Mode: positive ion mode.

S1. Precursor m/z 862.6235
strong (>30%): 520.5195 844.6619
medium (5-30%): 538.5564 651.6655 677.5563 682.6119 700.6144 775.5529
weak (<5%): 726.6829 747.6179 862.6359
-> Tentative composition C46H88NO13+. This scan alone may not settle the call. Some main peaks are unassigned, so the spectrum may be mixed. Observed at 2167 s.

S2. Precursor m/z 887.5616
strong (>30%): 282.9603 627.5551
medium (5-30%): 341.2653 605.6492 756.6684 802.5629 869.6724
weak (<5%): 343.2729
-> Probably PI 38:4, C47H83O13P, as [M+H]+. This scan alone may not settle the call. Confidence 0.73. Observed at 2131 s.
Assigned peaks: m/z 627.5551 C38H75O6+

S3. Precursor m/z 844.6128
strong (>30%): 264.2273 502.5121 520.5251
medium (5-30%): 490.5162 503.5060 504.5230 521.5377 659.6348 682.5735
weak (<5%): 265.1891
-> The ion is C46H86NO12+. This scan alone may not settle the call. Observed at 2017 s.

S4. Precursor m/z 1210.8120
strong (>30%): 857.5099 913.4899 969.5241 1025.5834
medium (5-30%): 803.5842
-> Tentative composition C61H109N11NaO12+. Observed at 2086 s.

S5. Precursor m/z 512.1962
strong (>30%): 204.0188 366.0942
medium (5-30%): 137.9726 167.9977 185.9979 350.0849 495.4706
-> The ion is C20H34NO14+. This scan alone may not settle the call. Observed at 2012 s.

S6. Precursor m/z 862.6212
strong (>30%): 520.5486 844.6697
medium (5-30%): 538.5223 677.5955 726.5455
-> Tentative composition C46H88NO13+. This scan alone may not settle the call. Some main peaks are unassigned, so the spectrum may be mixed. Observed at 2003 s.

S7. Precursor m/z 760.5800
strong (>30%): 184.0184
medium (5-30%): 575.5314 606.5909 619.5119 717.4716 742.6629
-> Tentative composition C42H83NO8P+. Some main peaks are unassigned, so the spectrum may be mixed. Observed at 2091 s.

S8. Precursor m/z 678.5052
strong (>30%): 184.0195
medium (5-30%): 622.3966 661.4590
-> The ion is C36H73NO8P+. This scan alone may not settle the call. Some main peaks are unassigned, so the spectrum may be mixed. Observed at 2158 s.

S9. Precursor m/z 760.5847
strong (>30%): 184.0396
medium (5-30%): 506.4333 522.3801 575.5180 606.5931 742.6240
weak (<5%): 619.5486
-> Tentative composition C42H83NO8P+. Confidence 0.70. Observed at 2025 s.
Assigned peaks: m/z 184.0396 C11H6NO2+; m/z 506.4333 C28H61NO4P+; m/z 575.5180 C41H67O+

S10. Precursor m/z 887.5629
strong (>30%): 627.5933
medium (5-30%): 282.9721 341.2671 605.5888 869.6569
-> C47H84O13P+; most likely C47H83O13P as [M+H]+. No structure assigned. This scan alone may not settle the call. Confidence 0.77. Observed at 2007 s.
Assigned peaks: m/z 341.2671 C20H37O4+; m/z 627.5933 C39H79O5+

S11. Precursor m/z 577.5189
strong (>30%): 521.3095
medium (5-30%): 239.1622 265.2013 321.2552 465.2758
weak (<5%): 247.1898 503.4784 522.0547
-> Tentative composition C37H69O4+. This scan alone may not settle the call. Some main peaks are unassigned, so the spectrum may be mixed. Observed at 2127 s.

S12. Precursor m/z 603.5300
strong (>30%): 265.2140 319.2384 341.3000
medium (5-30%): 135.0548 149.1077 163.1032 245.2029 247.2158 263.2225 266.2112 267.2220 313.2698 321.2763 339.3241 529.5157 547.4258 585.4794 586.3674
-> Tentative composition C39H71O4+. This scan alone may not settle the call. Observed at 2146 s.

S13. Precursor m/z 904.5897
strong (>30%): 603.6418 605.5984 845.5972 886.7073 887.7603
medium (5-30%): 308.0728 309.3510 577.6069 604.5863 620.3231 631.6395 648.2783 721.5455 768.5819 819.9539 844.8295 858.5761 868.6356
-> Tentative composition C47H87NO13P+. Observed at 2123 s.

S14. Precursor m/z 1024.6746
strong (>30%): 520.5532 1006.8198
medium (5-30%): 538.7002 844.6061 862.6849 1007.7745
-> Tentative composition C52H98NO18+. This scan alone may not settle the call. Some main peaks are unassigned, so the spectrum may be mixed. Observed at 2103 s.

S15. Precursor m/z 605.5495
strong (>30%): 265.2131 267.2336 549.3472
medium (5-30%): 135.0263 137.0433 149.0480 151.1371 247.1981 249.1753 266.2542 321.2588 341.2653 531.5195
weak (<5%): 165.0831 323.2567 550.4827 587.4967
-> The ion is C39H73O4+. This scan alone may not settle the call. Observed at 2152 s.

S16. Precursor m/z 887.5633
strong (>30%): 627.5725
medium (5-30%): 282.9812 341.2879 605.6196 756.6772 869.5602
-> C45H85NaO13P+; most likely C45H85O13P as [M+Na]+. No structure assigned. This scan alone may not settle the call. Confidence 0.75. Observed at 2068 s.
Assigned peaks: m/z 282.9812 C5H9NaO10P+; m/z 627.5725 C42H75O3+

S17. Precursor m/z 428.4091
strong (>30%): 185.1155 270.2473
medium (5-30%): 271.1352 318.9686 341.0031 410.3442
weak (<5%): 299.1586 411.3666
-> Tentative composition C26H54NO3+. Observed at 2033 s.

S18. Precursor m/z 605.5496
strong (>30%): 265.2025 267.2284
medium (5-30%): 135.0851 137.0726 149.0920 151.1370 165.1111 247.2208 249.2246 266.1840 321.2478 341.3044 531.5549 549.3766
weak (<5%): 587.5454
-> Tentative composition C39H73O4+. Observed at 2089 s.

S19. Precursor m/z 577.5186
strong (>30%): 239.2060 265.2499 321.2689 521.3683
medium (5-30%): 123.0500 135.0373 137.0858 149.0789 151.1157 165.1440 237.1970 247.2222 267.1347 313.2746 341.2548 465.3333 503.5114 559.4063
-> The ion is C37H69O4+. This scan alone may not settle the call. Some main peaks are unassigned, so the spectrum may be mixed. Observed at 2061 s.

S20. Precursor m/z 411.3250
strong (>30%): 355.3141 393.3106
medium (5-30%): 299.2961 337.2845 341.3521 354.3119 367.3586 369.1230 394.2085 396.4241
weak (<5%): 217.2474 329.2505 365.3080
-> Tentative composition C28H43O2+. This scan alone may not settle the call. Observed at 2118 s.

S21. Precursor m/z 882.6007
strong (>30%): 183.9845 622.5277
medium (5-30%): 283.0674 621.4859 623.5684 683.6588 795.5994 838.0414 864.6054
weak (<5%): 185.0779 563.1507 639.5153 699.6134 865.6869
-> Tentative composition C52H85NO8P+. This scan alone may not settle the call. Some main peaks are unassigned, so the spectrum may be mixed. Observed at 2154 s.

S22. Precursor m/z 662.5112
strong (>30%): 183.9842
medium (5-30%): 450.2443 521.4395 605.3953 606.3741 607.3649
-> Tentative composition C36H73NO7P+. This scan alone may not settle the call. Some main peaks are unassigned, so the spectrum may be mixed. Observed at 2092 s.

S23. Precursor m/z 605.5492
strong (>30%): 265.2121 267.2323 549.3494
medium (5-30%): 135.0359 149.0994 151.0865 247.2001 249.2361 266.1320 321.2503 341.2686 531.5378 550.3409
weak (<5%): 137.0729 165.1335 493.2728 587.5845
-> Tentative composition C39H73O4+. Some main peaks are unassigned, so the spectrum may be mixed. Observed at 2024 s.

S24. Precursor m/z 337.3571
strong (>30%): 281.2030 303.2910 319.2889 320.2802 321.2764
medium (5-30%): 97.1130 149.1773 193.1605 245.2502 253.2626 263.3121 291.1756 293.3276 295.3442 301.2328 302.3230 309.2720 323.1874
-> Tentative composition C22H45N2+. Some main peaks are unassigned, so the spectrum may be mixed. Observed at 2043 s.

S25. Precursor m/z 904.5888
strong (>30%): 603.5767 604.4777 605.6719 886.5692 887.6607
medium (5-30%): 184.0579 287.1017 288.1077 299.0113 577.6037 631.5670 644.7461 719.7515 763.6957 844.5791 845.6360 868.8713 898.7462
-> Tentative composition C47H87NO13P+. This scan alone may not settle the call. Observed at 2056 s.

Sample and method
Sample origin: Homo sapiens
Mass spectrometer: LTQ Orbitrap Velos
Preparation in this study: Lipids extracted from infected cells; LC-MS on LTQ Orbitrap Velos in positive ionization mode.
This injection: method: lipidomics, positive ionization, LTQ Orbitrap Velos; material: cells; time: 0 h post-infection; strain: 2B4; dose: MOI 5; treatment: mock infection
Study: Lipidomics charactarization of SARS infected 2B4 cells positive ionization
